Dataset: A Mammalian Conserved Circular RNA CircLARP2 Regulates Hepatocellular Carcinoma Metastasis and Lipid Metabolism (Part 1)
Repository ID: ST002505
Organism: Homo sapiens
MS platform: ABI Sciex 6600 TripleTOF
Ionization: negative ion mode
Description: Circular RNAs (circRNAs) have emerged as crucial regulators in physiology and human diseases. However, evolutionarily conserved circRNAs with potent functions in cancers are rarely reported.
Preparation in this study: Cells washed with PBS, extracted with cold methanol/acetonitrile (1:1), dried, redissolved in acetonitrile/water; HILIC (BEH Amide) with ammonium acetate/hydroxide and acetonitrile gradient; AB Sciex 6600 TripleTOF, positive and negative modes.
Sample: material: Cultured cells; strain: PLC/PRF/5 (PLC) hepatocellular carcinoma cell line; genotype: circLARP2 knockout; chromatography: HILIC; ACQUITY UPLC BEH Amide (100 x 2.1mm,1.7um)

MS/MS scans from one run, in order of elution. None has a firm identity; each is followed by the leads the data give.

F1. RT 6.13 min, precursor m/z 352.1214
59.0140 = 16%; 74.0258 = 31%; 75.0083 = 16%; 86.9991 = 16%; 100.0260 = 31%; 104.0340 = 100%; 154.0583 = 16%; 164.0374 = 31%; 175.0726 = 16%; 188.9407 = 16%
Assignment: Low-mass fragments fit 104.0340 C3H6NO3-, 75.0083 C2H3O3-, 74.0258 C2H4NO2-, 59.0140 C2H3O2-. The spectrum may be mixed.

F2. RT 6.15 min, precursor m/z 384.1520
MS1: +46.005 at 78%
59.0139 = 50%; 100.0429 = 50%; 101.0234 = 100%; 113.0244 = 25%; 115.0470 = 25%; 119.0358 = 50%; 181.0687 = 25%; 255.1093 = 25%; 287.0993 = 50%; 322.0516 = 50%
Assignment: Neutral losses: C5H7NO3 to 255.1093. Low-mass fragments fit 113.0244 C5H5O3-, 59.0139 C2H3O2-.

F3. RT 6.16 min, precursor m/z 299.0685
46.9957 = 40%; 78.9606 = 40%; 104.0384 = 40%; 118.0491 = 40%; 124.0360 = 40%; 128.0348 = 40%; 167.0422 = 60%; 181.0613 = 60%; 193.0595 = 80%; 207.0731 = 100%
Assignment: [M+Na-2H]- of C10H18N2O5S; a weak lead is gamma-Glutamylmethionine, CSCCC(NC(=O)CCC(N)C(=O)O)C(=O)O or something close to it. Another ion of the same compound would help confirm this.
Fragment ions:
46.9957 CH3S-
128.0348 C5H6NO3-
167.0422 C5H8N2NaO3-
181.0613 C8H9N2O3-
193.0595 C7H10N2NaO3-
207.0731 C8H12N2NaO3- (loss of C2H4O2S)
